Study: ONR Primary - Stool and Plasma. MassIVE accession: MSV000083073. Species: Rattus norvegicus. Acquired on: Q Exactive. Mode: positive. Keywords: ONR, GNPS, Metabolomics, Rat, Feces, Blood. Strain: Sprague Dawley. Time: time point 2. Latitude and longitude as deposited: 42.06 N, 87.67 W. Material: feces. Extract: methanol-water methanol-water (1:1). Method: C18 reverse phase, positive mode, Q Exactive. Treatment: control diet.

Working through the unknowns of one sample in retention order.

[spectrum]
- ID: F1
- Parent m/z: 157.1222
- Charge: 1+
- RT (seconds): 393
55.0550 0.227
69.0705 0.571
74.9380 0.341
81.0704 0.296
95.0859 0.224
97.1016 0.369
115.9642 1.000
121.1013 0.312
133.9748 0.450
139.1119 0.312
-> Ion C9H17O2+, likely [M+H]+ of C9H16O2; structure open.
Peak formulas, by exact mass: 55.0550 C4H7+; 69.0705 C5H9+ (loss of C4H8O2); 81.0704 C6H9+ (loss of C3H8O2); 95.0859 C7H11+ (loss of C2H6O2); 97.1016 C7H13+ (loss of C2H4O2); 121.1013 C9H13+ (loss of 2 H2O); 139.1119 C9H15O+ (loss of H2O)
Structure candidates for C9H16O2 [M+H]+, most likely first: 0.10 Delta-nonalactone, CCCCC1CCCC(=O)O1; 0.08 Allyl hexanoate, C=CCOC(=O)CCCCC; 0.06 Hept-trans-2-en-1-yl acetate, CCCCC=CCOC(C)=O; 0.06 8-ethyloxocan-2-one, CCC1CCCCCC(=O)O1; 0.05 -Nonanolactone, CCCCCC1CCC(=O)O1; 0.65 something else

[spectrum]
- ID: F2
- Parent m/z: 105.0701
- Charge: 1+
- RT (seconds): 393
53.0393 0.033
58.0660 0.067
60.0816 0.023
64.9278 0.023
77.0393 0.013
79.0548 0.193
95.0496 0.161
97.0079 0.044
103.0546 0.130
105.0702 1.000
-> The ion is C8H9+.

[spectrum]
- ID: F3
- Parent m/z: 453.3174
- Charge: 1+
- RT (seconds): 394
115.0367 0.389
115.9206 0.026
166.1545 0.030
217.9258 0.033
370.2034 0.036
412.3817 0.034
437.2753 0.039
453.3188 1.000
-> Ion C24H46NaO6+, likely [M+Na]+ of C24H46O6; structure open. This scan alone may not settle the call.
Peak formulas, by exact mass: 115.0367 C3H8NaO3+; 453.3188 C24H46NaO6+ precursor

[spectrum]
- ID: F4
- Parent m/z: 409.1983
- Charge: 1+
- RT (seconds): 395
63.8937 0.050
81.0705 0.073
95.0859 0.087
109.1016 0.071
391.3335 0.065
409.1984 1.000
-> Best ion formula, uncertain: C23H30NaO5+.
Peak formulas, by exact mass: 81.0705 C6H9+; 95.0859 C7H11+; 109.1016 C8H13+; 409.1984 C23H30NaO5+ precursor
Structure candidates for C23H30O5 [M+Na]+, most likely first: 0.27 Stachybotrane A, CC1CCC2C(C)(C)C(O)CCC2(C)C12Cc1c(O)cc3c(c1O2)COC3=O; 0.05 CC(C)CC(=O)c1c(O)c(C=O)c2c(c1O)CC1CC3C(CC1(C)O2)C3(C)C; 0.04 CC(C)CC(=O)c1c(O)c(C=O)c2c(c1O)CC1CCC3C(C3(C)C)C1(C)O2; 0.64 something else

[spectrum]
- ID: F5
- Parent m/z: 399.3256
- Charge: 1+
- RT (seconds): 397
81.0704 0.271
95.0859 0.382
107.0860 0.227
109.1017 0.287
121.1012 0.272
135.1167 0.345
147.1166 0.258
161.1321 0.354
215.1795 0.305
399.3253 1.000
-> Ion C27H43O2+, likely [M+H-2H2O]+ of C27H46O4; structure open. Likely class: Steroids and steroid derivatives.
Peak formulas, by exact mass: 81.0704 C6H9+; 95.0859 C7H11+; 107.0860 C8H11+; 109.1017 C8H13+; 121.1012 C9H13+; 135.1167 C10H15+; 147.1166 C11H15+; 161.1321 C12H17+; 215.1795 C16H23+; 399.3253 C27H43O2+ precursor
Structure candidates, most likely first: 0.21 3beta,7beta-Dihydroxy-5beta-cholestan-26-oic acid, CC(CCCC(C)C1CCC2C3C(O)CC4CC(O)CCC4(C)C3CCC12C)C(=O)O as [M+H-2H2O]+; 0.20 3-hydroxy-5-cholestenoic acid, CC(CCCC(C)C1CCC2C3CC=C4CC(O)CCC4(C)C3CCC12C)C(=O)O as [M+H-H2O]+; 0.59 something else

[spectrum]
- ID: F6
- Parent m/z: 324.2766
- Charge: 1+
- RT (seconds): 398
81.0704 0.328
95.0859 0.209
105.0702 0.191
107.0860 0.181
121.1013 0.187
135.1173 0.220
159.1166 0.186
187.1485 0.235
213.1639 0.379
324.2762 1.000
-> The ion is C24H35+. The selected precursor is its M+1 isotope peak.

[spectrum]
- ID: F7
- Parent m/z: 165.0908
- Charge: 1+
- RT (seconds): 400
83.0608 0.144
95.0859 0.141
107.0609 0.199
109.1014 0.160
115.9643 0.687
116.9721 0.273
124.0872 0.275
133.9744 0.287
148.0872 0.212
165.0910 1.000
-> Best ion formula, uncertain: C10H13O2+.

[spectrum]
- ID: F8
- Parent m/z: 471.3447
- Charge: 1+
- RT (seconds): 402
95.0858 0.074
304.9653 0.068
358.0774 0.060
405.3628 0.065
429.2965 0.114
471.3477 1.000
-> Best ion formula, uncertain: C28H48NaO4+.
